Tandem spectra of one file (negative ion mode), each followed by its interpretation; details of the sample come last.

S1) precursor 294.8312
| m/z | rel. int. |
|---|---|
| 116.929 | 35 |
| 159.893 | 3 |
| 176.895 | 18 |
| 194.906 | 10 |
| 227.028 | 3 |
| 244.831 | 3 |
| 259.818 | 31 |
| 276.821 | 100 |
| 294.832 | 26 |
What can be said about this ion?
Reads as inorganic or metal-containing ion. It comes off at 3.9 min. Collision energy 40.

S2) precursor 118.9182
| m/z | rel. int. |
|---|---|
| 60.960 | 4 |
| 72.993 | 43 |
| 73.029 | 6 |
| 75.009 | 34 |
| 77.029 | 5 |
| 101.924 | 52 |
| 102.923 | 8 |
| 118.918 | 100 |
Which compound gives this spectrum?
Formula: undetermined. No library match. The spectrum may be mixed. It comes off at 4.0 min. Collision energy 40.

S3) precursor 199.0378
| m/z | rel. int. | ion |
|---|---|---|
| 62.964 | 3 |  |
| 66.908 | 3 |  |
| 78.959 | 100 | O3P- |
| 93.035 | 17 |  |
| 96.969 | 4 | H2O4P- |
| 98.925 | 3 |  |
| 99.926 | 6 |  |
| 125.001 | 88 | C2H6O4P- (C3H6O2 lost) |
| 152.996 | 10 | C3H6O5P- (C2H6O lost) |
| 155.084 | 4 |  |
| 155.108 | 6 |  |
| 171.007 | 8 | C3H8O6P- (C2H4 lost) |
| 173.797 | 4 |  |
| 199.038 | 55 | C5H12O6P- (precursor) |
Which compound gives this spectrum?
Best ion formula, uncertain: C5H12O6P-. The spectrum may be mixed. It comes off at 4.0 min. Collision energy 40.

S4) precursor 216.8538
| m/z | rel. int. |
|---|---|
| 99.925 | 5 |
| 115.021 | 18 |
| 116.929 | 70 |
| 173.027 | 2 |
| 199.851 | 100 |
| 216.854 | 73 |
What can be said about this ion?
Reads as inorganic or metal-containing ion. It comes off at 4.0 min. Collision energy 40.

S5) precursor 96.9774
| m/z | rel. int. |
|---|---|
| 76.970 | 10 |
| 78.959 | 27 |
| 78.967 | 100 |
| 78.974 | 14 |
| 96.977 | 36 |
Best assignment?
Reads as inorganic or metal-containing ion. The spectrum may be mixed. It comes off at 4.0 min. Collision energy 40.

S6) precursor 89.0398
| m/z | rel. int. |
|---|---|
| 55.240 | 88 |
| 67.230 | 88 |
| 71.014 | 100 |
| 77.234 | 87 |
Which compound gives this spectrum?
Best ion formula, uncertain: C7H5-. This ion alone may not settle the call. The spectrum may be mixed. It comes off at 4.0 min. Collision energy 40.

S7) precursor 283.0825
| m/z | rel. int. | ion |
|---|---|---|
| 59.014 | 31 | C2H3O2- |
| 85.030 | 28 | C4H5O2- |
| 107.050 | 100 | C7H7O- |
| 113.024 | 78 | C5H5O3- |
| 265.256 | 24 |  |
| 283.083 | 45 | C13H15O7- (precursor) |
What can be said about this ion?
Likely P-cresol glucuronide, Cc1ccc(OC2OC(C(=O)O)C(O)C(O)C2O)cc1 or a close isomer (C13H16O7, [M-H]-). The spectrum may be mixed. It comes off at 4.0 min. Collision energy 40.
Structure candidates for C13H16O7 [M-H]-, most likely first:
  P-cresol glucuronide, Cc1ccc(OC2OC(C(=O)O)C(O)C(O)C2O)cc1 (0.09)
  3,4,5-trihydroxy-6-(2-methylphenoxy)oxane-2-carboxylic acid, Cc1ccccc1OC1OC(C(=O)O)C(O)C(O)C1O (in silico) (0.07)
  something else (0.84)

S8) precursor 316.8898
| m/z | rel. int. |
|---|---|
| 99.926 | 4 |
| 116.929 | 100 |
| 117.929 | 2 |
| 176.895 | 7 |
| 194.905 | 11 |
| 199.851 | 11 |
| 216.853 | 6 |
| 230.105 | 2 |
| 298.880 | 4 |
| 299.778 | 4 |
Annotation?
Reads as inorganic or metal-containing ion. It comes off at 4.0 min. Collision energy 40.

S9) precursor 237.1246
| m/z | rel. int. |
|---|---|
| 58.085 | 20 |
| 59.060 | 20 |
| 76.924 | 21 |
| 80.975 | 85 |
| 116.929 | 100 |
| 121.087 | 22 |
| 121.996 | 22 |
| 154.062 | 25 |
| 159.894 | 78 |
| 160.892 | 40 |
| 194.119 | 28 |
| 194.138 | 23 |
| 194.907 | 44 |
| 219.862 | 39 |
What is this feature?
Likely formula C12H18N2O3 ([M-H]-, ion C12H17N2O3-). Some main peaks are unassigned, so the spectrum may be mixed. It comes off at 4.0 min. Collision energy 40.

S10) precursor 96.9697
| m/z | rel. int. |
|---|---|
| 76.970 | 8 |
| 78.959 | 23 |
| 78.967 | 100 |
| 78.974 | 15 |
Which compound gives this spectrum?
Reads as inorganic or metal-containing ion. The spectrum may be mixed. It comes off at 4.0 min. Collision energy 40.

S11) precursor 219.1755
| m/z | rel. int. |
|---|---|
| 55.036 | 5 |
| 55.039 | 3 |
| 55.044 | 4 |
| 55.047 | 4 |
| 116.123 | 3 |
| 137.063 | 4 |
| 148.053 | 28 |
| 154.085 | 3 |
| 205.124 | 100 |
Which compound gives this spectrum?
Best ion formula, uncertain: C15H23O-. Some main peaks are unassigned, so the spectrum may be mixed. It comes off at 4.0 min. Collision energy 40.

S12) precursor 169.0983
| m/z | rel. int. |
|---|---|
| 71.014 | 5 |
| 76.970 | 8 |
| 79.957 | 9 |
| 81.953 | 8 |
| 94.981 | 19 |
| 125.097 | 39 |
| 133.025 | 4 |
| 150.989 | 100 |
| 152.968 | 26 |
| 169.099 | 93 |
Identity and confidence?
Best ion formula, uncertain: C8H13N2O2-. The call may need more than this one scan. It comes off at 4.0 min. Collision energy 40.

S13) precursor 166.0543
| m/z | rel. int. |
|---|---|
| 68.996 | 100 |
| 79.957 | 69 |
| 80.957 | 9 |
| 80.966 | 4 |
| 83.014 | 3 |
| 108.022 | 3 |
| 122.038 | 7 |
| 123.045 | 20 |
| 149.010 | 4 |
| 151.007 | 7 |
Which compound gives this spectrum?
Best ion formula, uncertain: C5H12NO3S-. This scan alone may not settle the call. Some main peaks are unassigned, so the spectrum may be mixed. It comes off at 4.0 min. Collision energy 40.

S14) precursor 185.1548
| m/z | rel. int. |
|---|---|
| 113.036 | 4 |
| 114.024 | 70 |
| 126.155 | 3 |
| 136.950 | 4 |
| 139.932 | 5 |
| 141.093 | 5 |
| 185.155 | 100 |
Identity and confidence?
Composition C11H21O2-; not identified further. It comes off at 4.0 min. Collision energy 40.

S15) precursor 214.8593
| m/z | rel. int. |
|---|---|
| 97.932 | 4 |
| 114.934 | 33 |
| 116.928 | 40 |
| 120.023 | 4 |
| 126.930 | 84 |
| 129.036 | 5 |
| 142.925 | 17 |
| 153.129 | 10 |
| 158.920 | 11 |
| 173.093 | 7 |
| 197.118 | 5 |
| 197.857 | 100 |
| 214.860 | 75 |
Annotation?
Formula: undetermined. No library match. It comes off at 4.0 min. Collision energy 40.

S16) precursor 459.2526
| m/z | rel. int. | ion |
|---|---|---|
| 55.021 | 5 |  |
| 78.959 | 37 | O3P- |
| 82.884 | 5 |  |
| 152.996 | 35 | C3H6O5P- |
| 179.011 | 8 | C5H8O5P- |
| 279.233 | 100 | C18H31O2- |
| 304.245 | 7 |  |
| 459.254 | 30 | C23H40O7P- (precursor) |
Annotation?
Best ion formula, uncertain: C23H40O7P-. It comes off at 4.1 min. Collision energy 40.

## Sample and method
Mass spectrometer: Thermo Q Exactive HF-X Orbitrap
Method: negative ion data-dependent MS/MS
Run type: pooled QC
Sample: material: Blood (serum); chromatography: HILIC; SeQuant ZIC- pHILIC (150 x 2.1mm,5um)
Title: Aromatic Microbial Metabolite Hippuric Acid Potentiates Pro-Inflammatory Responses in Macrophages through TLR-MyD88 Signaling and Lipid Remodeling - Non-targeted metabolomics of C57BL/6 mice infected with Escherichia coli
